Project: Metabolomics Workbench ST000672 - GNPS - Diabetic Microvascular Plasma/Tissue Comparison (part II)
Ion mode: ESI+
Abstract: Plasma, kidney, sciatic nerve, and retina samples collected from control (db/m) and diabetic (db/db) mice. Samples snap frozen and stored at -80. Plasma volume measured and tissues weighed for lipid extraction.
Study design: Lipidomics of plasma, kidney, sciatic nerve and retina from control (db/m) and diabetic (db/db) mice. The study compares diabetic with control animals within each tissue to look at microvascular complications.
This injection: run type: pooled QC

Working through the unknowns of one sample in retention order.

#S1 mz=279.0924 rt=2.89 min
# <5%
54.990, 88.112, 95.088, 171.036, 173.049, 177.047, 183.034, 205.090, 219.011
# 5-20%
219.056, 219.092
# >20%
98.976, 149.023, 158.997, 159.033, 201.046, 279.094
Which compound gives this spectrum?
Composition C18H16OP+; not identified further. Much of the strong signal is not assigned to this ion.

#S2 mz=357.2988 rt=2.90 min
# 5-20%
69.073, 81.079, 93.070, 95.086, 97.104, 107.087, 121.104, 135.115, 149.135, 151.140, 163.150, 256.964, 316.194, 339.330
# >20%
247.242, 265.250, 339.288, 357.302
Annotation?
Composition C21H41O4+; not identified further. Another ion of the same compound would help confirm this.

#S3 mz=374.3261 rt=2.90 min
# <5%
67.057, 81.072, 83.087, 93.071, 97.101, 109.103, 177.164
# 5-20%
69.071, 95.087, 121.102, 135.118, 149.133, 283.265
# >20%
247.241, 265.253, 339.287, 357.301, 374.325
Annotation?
Composition C21H44NO4+; not identified further. Likely class: Glycerolipids.
Peak assignments: 374.325 C21H44NO4+ (precursor); 357.301 C21H41O4+ (NH3 lost); 283.265 C18H35O2+ (C3H9NO2 lost); 265.253 C18H33O+ (C3H11NO3 lost); 149.133 C11H17+; 135.118 C10H15+; 121.102 C9H13+; 97.101 C7H13+

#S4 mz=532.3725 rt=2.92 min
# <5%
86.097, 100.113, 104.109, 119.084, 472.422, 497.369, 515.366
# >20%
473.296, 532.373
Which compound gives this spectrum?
Best ion formula, uncertain: C26H56NNaO6P+. The call may need more than this one scan.

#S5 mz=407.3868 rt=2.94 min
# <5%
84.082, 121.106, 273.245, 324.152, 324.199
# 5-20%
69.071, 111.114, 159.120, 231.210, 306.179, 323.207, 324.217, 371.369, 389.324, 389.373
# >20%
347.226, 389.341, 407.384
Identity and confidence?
Losses from the precursor: 2 H2O to 371.369. Small ions: 84.082 C5H10N+. Possible markers: 84.082 (lysine or pipecolate immonium). Formula: undetermined. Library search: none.

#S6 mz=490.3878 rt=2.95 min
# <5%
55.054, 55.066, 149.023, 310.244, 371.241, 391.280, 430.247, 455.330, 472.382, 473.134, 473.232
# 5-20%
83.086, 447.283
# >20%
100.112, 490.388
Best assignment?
Candidate ion formulas, none certain: C30H52NO4+ (score 0.55, explains 40%). The first would be C30H51NO4 as [M+H]+. Assuming C30H52NO4+: fragments: 149.023 C8H5O3+, 100.112 C6H14N+, 83.086 C6H11+. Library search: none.

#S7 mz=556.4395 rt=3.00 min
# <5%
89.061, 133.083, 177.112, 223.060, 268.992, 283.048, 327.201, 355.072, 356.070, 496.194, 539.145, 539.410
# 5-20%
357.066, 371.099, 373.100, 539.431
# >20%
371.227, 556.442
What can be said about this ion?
C28H62NO9+; most likely C28H58O9 as [M+NH4]+. No structure assigned.

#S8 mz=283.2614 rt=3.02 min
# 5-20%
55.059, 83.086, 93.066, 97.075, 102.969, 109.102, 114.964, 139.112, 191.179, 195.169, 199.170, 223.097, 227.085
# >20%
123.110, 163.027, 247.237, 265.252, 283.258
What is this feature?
Best ion formula, uncertain: C18H35O2+.

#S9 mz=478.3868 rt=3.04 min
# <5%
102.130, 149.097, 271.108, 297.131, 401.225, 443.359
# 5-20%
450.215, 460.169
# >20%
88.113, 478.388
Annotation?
Small ions: 88.113 C5H14N+. Candidate ion formulas, none certain: C29H52NO4+ (score 0.48, explains 41%). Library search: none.

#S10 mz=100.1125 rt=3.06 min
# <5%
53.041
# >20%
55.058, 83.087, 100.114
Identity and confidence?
Composition C6H14N+; not identified further.

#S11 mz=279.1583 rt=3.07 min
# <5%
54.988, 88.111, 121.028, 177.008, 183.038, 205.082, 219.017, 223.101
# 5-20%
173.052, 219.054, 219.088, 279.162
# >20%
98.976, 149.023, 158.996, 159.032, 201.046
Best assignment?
Reads as calcium adduct ion (CaC10H27N2O4+).

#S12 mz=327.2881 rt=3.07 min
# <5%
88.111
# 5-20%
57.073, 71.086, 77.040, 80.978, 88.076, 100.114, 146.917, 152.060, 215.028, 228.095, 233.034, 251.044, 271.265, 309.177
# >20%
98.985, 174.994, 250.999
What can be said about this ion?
Small ions: 88.076 C4H10NO+, 71.086 C5H11+. Formula: undetermined. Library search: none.

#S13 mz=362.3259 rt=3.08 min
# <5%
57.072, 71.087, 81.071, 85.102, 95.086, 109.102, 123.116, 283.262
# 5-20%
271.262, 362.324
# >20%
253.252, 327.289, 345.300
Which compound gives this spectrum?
Likely the lipid MG 17:0 (C20H40O4, [M+NH4]+).
Peak assignments: 362.324 C20H44NO4+ (precursor); 345.300 C20H41O4+ (NH3 lost); 327.289 C20H39O3+ (H2O + NH3 lost); 253.252 C17H33O+ (C3H11NO3 lost)

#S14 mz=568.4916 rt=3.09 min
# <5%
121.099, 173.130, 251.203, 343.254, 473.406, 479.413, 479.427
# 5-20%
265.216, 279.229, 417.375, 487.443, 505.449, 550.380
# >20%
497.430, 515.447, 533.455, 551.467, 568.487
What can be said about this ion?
Best ion formula, uncertain: C34H66NO5+.
Peak assignments: 551.467 C34H63O5+ (NH3 lost); 533.455 C34H61O4+ (H2O + NH3 lost); 515.447 C34H59O3+ (2 H2O + NH3 lost); 265.216 C17H29O2+

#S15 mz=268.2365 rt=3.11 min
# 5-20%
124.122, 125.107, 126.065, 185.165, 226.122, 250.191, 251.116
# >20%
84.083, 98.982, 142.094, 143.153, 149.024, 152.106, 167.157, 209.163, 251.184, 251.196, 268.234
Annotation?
Losses from the precursor: C3H9N to 209.163. Small ions: 125.107 C7H13N2+. Formula: undetermined. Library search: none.

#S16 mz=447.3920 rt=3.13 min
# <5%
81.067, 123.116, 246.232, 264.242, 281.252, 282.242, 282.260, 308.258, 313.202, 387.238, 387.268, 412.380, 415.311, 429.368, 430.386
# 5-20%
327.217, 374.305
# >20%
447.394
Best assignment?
Best ion formula, uncertain: C28H51N2O2+.

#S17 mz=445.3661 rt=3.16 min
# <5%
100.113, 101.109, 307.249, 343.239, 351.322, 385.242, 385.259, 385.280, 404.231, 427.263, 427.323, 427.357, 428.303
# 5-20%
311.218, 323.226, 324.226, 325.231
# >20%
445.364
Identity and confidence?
Losses from the precursor: H2O to 427.357. Small ions: 100.113 C6H14N+. Formula: undetermined. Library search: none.

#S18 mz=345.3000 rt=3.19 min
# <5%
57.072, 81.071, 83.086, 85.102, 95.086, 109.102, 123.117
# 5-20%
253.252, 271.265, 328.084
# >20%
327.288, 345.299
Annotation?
Tentatively the lipid MG 17:0 (C20H40O4, [M+H]+).
Peak assignments: 345.299 C20H41O4+ (precursor); 327.288 C20H39O3+ (H2O lost); 271.265 C17H35O2+ (C3H6O2 lost); 253.252 C17H33O+ (C3H8O3 lost)

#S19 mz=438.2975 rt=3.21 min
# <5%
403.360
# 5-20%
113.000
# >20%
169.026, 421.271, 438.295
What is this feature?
Candidate ion formulas, none certain: C21H45NO6P+ (score 0.69, explains 80%). Assuming C21H45NO6P+: peaks explained: 421.271 C21H42O6P+, 169.026 C4H10O5P+, 113.000 CH6O4P+. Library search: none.

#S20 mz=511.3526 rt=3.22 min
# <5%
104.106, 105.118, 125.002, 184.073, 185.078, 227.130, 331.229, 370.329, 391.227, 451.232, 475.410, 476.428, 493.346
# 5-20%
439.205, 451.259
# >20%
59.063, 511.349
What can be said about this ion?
Losses from the precursor: H2O to 493.346. Small ions: 104.106 C5H14NO+. Possible markers: 104.106 (choline). Formula: undetermined. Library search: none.

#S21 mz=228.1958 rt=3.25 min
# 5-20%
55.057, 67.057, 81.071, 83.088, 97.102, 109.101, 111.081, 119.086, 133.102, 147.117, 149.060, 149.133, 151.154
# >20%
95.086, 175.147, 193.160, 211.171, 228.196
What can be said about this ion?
Composition C13H26NO2+; not identified further.

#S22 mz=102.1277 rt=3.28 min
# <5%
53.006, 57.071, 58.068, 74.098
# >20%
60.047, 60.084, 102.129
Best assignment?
Best ion formula, uncertain: C6H16N+.

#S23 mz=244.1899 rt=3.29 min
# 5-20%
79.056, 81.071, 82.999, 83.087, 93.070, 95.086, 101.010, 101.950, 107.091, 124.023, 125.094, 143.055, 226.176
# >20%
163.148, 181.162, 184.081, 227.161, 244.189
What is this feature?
Small ions: 95.086 C7H11+. Formula: undetermined. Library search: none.

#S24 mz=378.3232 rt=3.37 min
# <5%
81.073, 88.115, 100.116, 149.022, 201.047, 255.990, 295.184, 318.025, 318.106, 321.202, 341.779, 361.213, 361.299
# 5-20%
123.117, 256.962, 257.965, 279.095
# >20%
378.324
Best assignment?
Losses from the precursor: NH3 to 361.299. Small ions: 123.117 C9H15+. Formula: undetermined. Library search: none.

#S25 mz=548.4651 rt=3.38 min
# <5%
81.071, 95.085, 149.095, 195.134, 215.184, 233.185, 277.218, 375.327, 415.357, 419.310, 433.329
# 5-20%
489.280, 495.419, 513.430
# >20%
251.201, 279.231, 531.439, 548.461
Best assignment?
Losses from the precursor: NH3 to 531.439, H2O + NH3 to 513.430. Formula: undetermined. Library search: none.
